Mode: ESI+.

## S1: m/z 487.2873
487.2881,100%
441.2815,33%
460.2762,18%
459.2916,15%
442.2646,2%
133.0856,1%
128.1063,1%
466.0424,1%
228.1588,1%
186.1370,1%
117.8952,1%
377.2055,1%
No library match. Candidate ion formulas, none certain: C24H40N4NaO5+ (78% of fragment height). Precursor loses HCN to 460.2762, CO to 459.2916, CH2O2 to 441.2815. RT 331 s.

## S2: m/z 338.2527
101.0592,100% C5H9O2+
320.2187,4%
306.1391,4%
211.1507,3%
320.1532,3%
293.1943,3%
208.1321,2%
Best ion formula, uncertain: C16H36NO6+. Estimated probability 0.57. RT 337 s.

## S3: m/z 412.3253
117.0905,100% C6H13O2+
59.0495,52% C3H7O+
175.1311,34% C9H19O3+
103.0747,14% C5H11O2+
233.1754,13%
115.0748,10% C6H11O2+
356.3094,7%
387.7617,7%
64.9546,6%
331.1888,6%
288.8263,6%
86.9146,6%
76.9195,6%
306.7519,6%
177.0418,6%
86.0589,6%
120.1176,6%
247.1631,6%
326.2769,5%
100.1115,5%
129.0638,5%
Likely formula C20H42O7 ([M+NH4]+, ion C20H46NO7+). Likely class: Organooxygen compounds. This scan alone may not settle the call. Estimated probability 0.90. RT 348 s.
Structure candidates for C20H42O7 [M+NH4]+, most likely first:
- CCOC(C)COC(C)COC(C)COC(C)COC(C)COC(C)CO, p=35%
- CCOCC(C)OCC(C)OCC(C)OCC(C)OCC(C)OCC(C)O, p=22%
- other, p=43%

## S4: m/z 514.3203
215.1269,100% C11H19O4+
210.1483,22% C12H20NO2+
259.1522,16% C13H23O5+
303.1799,14%
256.1532,9% C13H22NO4+
89.0589,8% C4H9O2+
133.0853,8% C6H13O3+
242.1746,7% C13H24NO3+
337.2130,7%
347.2061,6%
224.1282,5%
228.1593,4%
129.0910,4%
369.2383,3%
96.0804,2%
393.2598,2%
Best ion formula, uncertain: C23H48NO11+. This scan alone may not settle the call. Estimated probability 0.89. RT 351 s.

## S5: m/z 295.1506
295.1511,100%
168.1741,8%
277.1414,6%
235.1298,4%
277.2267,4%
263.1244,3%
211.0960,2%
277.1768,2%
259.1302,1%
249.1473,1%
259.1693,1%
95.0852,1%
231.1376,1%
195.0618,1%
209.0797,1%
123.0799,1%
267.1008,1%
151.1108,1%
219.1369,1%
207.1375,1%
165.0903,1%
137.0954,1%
Best ion formula, uncertain: C14H24NaO5+. RT 353 s.

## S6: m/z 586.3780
215.1265,100% C11H19O4+
440.2432,49%
259.1526,26% C13H23O5+
303.1812,22% C18H25NO3+•
439.2427,21%
205.1040,17%
89.0591,16% C4H9O2+
133.0849,16% C6H13O3+
204.1004,14% C12H14NO2+
293.2030,11%
147.0427,10% C9H7O2+
438.2312,10%
347.2051,9%
421.2278,8%
292.1996,6%
462.7570,6%
197.2266,5%
90.0952,5%
477.2899,5%
284.8312,5%
119.8822,5%
234.1161,5%
Ion formula C27H56NO12+; adduct and structure open. This scan alone may not settle the call. Estimated probability 0.96. RT 357 s.

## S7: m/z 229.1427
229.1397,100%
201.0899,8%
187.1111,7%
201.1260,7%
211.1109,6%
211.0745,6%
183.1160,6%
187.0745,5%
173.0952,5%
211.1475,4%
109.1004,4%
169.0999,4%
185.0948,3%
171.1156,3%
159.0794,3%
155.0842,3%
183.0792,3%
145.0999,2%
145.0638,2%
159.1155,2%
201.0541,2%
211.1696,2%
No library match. Formula: undetermined. By mass alone: 109.1004 C8H13+. RT 360 s.

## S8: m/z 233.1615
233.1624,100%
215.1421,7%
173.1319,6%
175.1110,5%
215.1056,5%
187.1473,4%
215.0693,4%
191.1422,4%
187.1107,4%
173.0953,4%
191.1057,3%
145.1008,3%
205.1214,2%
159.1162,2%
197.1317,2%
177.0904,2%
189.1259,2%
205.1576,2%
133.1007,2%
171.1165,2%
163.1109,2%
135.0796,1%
Ion formula C12H22N2NaO+; adduct and structure open. Another ion of the same compound would help confirm this. RT 365 s.

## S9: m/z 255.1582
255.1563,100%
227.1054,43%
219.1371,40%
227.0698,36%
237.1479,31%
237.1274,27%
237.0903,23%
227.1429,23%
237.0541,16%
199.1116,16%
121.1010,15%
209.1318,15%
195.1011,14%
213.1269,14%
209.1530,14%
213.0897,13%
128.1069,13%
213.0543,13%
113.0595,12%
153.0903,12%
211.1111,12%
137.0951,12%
Ion formula C14H23O4+; adduct and structure open. This scan alone may not settle the call. RT 367 s.

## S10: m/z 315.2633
212.2003,100% C13H26NO+
99.0072,13% C4H3O3+
127.0385,11% C6H7O3+
142.9923,2%
Best ion formula, uncertain: C17H35N2O3+. This scan alone may not settle the call. Estimated probability 0.84. RT 375 s.

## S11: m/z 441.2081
441.2069,100% precursor
267.1195,14% C12H20NaO5+
211.0934,11% C9H16NaO4+
253.1038,11% C11H18NaO5+
197.0777,10% C8H14NaO4+
245.1372,3% C12H21O5+
231.1212,2% C11H19O5+
189.1107,1% C9H17O4+
175.0971,1%
405.1860,1%
125.0961,1% C8H13O+
409.1821,1%
193.0841,1%
Best ion formula, uncertain: C20H34NaO9+. RT 382 s.

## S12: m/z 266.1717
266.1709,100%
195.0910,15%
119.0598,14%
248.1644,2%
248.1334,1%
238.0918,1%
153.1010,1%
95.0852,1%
Ion formula C13H25NNaO3+; adduct and structure open. Another ion of the same compound would help confirm this. RT 386 s.

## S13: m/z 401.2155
175.0959,100% C8H15O4+
189.1114,86% C9H17O4+
125.0956,85% C8H13O+
401.2145,54% precursor
111.0799,47% C7H11O+
83.0850,42% C6H11+
97.1006,38% C7H13+
157.0853,36% C8H13O3+
171.1009,24% C9H15O3+
129.0904,22% C7H13O2+
227.1268,22% C12H19O4+
213.1112,19% C11H17O4+
143.1062,11% C8H15O2+
139.0746,9% C8H11O2+
153.0902,9% C9H13O2+
107.0849,9% C8H11+
135.0799,7% C9H11O+
301.1248,6%
383.2092,5%
93.0692,4%
245.1378,3%
231.1215,3%
Best ion formula, uncertain: C20H33O8+. Estimated probability 0.70. RT 389 s.

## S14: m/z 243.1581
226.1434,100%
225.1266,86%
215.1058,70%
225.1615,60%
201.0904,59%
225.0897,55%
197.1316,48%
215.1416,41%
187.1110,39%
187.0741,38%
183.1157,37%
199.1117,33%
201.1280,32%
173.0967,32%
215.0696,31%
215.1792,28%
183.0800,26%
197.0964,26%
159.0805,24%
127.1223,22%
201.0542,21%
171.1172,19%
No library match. Formula: undetermined. By mass alone: 127.1223 C7H15N2+. RT 405 s.

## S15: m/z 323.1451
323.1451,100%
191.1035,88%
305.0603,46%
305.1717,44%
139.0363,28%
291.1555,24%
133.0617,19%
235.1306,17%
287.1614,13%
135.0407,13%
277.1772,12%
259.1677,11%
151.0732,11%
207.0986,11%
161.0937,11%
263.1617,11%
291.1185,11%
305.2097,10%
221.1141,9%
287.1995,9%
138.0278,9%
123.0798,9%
Likely formula C15H24O6 ([M+Na]+, ion C15H24NaO6+). RT 405 s.

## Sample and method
Source given for the study: environmental samples
Mass spectrometer: LTQ Orbitrap Elite
Run details: material: sea spray aerosol on filter
Dataset: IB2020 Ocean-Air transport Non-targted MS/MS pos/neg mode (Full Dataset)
